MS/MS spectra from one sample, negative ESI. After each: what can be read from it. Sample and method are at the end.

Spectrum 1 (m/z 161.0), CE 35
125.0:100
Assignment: Tentative composition C6H3Cl2O-. This scan alone may not settle the call. RT = 44.8 min

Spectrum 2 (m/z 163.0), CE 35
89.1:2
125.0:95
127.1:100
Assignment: Tentative composition C6H3Cl2O-. The selected precursor is its M+2 isotope peak. RT = 44.8 min

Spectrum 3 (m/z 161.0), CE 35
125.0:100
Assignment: Tentative composition C6H3Cl2O-. This scan alone may not settle the call. RT = 44.8 min

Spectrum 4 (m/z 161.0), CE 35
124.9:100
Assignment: Tentative composition C6H3Cl2O-. May be an in-source fragment. RT = 44.8 min

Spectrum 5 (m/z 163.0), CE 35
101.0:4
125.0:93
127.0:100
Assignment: Tentative composition C6H3Cl2O-. The selected precursor is its M+2 isotope peak. RT = 44.8 min

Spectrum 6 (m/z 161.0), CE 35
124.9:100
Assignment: Ion formula C6H3Cl2O-; adduct and structure open. This scan alone may not settle the call. RT = 44.9 min

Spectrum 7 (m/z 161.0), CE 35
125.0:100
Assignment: Tentative composition C6H3Cl2O-. This scan alone may not settle the call. RT = 44.9 min

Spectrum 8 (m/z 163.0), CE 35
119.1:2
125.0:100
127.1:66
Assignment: Tentative composition C6H3Cl2O-. The selected precursor is its M+2 isotope peak. RT = 44.9 min

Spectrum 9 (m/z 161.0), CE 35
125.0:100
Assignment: Ion formula C6H3Cl2O-; adduct and structure open. This scan alone may not settle the call. RT = 44.9 min

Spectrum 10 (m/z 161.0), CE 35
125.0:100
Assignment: Ion formula C6H3Cl2O-; adduct and structure open. This scan alone may not settle the call. RT = 45.0 min

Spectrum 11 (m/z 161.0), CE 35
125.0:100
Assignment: Tentative composition C6H3Cl2O-. This scan alone may not settle the call. RT = 45.1 min

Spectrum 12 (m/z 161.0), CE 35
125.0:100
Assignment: Tentative composition C6H3Cl2O-. This scan alone may not settle the call. RT = 45.1 min

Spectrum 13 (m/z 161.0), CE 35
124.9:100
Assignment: Tentative composition C6H3Cl2O-. This scan alone may not settle the call. RT = 45.2 min

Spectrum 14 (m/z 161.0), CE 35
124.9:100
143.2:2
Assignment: Tentative composition C6H3Cl2O-. This scan alone may not settle the call. RT = 45.2 min

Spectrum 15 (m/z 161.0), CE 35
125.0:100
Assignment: Tentative composition C6H3Cl2O-. This scan alone may not settle the call. RT = 45.3 min

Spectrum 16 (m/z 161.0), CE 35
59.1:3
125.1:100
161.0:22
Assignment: Ion formula C6H3Cl2O-; adduct and structure open. May be an in-source fragment. RT = 45.4 min

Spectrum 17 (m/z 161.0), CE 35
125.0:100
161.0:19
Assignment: Ion formula C6H3Cl2O-; adduct and structure open. May be an in-source fragment. RT = 45.4 min

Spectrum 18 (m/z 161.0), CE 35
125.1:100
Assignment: Tentative composition C6H3Cl2O-. May be an in-source fragment. RT = 45.5 min

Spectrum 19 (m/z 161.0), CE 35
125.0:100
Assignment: Ion formula C6H3Cl2O-; adduct and structure open. May be an in-source fragment. RT = 45.5 min

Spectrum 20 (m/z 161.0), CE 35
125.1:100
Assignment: Ion formula C6H3Cl2O-; adduct and structure open. May be an in-source fragment. RT = 45.5 min

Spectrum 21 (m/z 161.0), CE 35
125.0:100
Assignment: Ion formula C6H3Cl2O-; adduct and structure open. May be an in-source fragment. RT = 45.6 min

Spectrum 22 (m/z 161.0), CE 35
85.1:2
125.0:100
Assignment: Reads as inorganic or metal-containing ion. This scan alone may not settle the call. Confidence 0.77. RT = 45.7 min

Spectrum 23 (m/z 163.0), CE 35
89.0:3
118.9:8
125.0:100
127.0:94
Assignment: Tentative composition C6H3Cl2O-. The selected precursor is its M+2 isotope peak. RT = 45.7 min

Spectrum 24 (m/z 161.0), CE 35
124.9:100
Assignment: Tentative composition C6H3Cl2O-. This scan alone may not settle the call. RT = 45.7 min

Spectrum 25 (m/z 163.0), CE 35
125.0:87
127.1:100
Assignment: Tentative composition C6H3Cl2O-. The selected precursor is its M+2 isotope peak. RT = 45.7 min

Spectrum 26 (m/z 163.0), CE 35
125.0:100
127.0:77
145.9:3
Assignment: Tentative composition C6H3Cl2O-. The selected precursor is its M+2 isotope peak. RT = 45.8 min

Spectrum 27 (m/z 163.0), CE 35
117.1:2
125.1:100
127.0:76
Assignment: Tentative composition C6H3Cl2O-. The selected precursor is its M+2 isotope peak. RT = 45.9 min

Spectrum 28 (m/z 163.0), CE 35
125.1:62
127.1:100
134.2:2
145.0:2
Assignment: Tentative composition C6H3Cl2O-. The selected precursor is its M+2 isotope peak. RT = 45.9 min

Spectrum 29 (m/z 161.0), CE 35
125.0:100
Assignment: Ion formula C6H3Cl2O-; adduct and structure open. This scan alone may not settle the call. RT = 45.9 min

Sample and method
Listed for the study as a whole: Jatropha curcas, blank sample
Acquired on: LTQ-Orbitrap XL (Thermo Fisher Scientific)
Sample: organism: Jatropha curcas; isolate: KDRI2022_SE15_JC0001; tissue: fruit
Data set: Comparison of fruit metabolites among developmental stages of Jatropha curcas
